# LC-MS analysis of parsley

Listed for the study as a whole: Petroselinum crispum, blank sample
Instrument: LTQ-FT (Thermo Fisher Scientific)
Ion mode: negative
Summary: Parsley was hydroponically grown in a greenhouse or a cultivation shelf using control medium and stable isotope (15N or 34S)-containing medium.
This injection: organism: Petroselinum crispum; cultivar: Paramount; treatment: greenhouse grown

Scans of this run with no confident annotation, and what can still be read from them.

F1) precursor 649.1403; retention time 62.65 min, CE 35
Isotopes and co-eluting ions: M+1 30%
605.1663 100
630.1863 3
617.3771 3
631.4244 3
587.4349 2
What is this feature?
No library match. Tentative formulas, best first: C40H23F2N2O3S- 0.15.

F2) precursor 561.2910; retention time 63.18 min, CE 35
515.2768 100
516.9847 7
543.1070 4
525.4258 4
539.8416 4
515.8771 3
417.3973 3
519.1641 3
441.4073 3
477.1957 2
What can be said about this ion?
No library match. Tentative formulas, best first: C22H50N4O6PS2- 0.16. The spectrum may be mixed.

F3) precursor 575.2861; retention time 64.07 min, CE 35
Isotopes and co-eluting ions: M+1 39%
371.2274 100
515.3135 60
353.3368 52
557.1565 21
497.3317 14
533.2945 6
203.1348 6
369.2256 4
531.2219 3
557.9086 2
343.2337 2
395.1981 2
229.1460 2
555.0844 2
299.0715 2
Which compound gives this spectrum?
Tentative composition C31H43O10-. Some main peaks are unassigned, so the spectrum may be mixed.

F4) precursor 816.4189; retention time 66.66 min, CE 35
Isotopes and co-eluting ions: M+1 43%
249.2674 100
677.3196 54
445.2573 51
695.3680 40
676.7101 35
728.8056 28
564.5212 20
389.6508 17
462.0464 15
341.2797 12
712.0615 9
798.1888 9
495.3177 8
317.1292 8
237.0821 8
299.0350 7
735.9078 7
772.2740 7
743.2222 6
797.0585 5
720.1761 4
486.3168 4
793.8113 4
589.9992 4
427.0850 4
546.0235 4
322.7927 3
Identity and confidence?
Tentative composition C45H54N9O6-. Some main peaks are unassigned, so the spectrum may be mixed.

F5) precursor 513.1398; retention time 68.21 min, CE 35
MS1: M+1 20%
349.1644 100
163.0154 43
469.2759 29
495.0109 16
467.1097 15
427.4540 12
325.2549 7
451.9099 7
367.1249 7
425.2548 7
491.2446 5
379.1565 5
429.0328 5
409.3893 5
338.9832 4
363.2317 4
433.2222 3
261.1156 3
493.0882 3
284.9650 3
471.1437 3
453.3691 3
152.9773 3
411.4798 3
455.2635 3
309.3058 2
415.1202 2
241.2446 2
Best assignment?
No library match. Tentative formulas, best first: C18H31N2O11P2- 0.17.

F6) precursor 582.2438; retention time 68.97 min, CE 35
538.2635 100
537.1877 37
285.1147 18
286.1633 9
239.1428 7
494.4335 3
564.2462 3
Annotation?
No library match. Tentative formulas, best first: C21H46NO13P2- 0.52. Under C21H46NO13P2-: main product ions: 537.1877 C19H39O13P2-, 239.1428 C10H24O4P-. Neutral losses: C2H7N to 537.1877. The spectrum may be mixed.

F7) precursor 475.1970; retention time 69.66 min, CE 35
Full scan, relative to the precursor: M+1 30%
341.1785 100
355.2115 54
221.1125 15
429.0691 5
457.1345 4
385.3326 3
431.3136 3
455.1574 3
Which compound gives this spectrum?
Tentative composition C25H31O9-.

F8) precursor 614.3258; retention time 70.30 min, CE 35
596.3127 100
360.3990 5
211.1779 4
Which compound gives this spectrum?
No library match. Tentative formulas, best first: C34H49NO7P- 0.59. If right, neutral C34H50NO7P, [M-H]-. The spectrum may be mixed.

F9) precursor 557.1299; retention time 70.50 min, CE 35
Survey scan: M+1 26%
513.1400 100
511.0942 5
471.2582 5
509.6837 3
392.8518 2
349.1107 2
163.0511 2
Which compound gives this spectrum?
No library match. Tentative formulas, best first: C28H21N4O9- 0.09. Neutral losses: CO2 to 513.1400.

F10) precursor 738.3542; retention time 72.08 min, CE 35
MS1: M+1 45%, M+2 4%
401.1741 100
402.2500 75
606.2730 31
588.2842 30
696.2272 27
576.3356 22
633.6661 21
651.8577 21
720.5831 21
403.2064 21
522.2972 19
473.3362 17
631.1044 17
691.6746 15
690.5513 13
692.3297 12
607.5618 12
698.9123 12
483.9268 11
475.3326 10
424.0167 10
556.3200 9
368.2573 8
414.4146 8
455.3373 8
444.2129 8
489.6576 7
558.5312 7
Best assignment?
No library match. Tentative formulas, best first: C33H56NO17- 0.65; C44H53NO7P- 0.33. Under C33H56NO17-: main product ions: 588.2842 C31H42NO10-, 455.3373 C26H47O6-, 403.2064 C30H27O-, 402.2500 C20H36NO7-, 401.1741 C26H25O4-.

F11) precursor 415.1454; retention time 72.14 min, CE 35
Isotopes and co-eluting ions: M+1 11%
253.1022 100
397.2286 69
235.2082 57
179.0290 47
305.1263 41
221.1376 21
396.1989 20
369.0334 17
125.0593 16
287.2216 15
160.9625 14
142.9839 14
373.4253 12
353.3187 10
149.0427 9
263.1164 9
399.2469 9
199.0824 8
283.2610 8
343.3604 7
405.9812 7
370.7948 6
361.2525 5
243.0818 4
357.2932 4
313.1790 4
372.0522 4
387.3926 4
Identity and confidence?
Tentative composition C15H27O13-. This ion alone may not settle the call. Some main peaks are unassigned, so the spectrum may be mixed.

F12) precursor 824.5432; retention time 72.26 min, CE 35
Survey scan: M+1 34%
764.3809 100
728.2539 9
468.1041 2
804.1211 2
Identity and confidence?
Tentative composition C45H79NO10P-. A better scan would help confirm this. Some main peaks are unassigned, so the spectrum may be mixed.

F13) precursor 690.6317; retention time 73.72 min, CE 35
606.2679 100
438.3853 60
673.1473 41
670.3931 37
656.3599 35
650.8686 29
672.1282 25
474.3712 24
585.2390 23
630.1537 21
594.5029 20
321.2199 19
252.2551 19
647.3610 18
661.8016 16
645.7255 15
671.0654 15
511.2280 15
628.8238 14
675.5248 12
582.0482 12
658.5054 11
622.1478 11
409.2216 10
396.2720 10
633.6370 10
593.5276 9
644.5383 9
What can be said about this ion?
Tentative composition C44H85NO2P-. Some main peaks are unassigned, so the spectrum may be mixed. The spectrum may be mixed.

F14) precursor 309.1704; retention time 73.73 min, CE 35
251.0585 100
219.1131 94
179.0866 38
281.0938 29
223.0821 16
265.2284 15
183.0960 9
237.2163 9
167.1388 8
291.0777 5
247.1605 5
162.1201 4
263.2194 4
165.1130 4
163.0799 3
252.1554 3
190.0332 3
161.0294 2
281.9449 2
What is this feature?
Tentative composition C17H25O5-. Some main peaks are unassigned, so the spectrum may be mixed.

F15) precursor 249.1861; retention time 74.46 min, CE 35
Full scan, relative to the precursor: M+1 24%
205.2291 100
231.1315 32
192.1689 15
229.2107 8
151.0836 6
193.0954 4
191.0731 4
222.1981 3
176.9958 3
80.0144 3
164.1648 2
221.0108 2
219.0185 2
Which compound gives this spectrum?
Tentative composition C16H25O2-. A better scan would help confirm this. Some main peaks are unassigned, so the spectrum may be mixed.

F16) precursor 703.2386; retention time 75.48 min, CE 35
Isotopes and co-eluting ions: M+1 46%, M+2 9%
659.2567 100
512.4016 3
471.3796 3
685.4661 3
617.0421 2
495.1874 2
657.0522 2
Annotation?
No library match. Tentative formulas, best first: C31H44O16P- 0.38.

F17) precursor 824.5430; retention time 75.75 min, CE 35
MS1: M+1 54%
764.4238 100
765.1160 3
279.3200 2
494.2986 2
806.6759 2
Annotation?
Tentative composition C45H79NO10P-. Some main peaks are unassigned, so the spectrum may be mixed.

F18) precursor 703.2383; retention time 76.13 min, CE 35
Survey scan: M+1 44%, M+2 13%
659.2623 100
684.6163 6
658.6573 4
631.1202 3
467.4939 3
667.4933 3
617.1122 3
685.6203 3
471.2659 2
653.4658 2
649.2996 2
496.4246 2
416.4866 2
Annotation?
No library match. No formula scored well.

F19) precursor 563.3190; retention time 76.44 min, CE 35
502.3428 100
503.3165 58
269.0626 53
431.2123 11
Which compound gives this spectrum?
Tentative composition C27H49NO9P-. What was isolated is the M+1 isotope of that ion. The spectrum may be mixed.
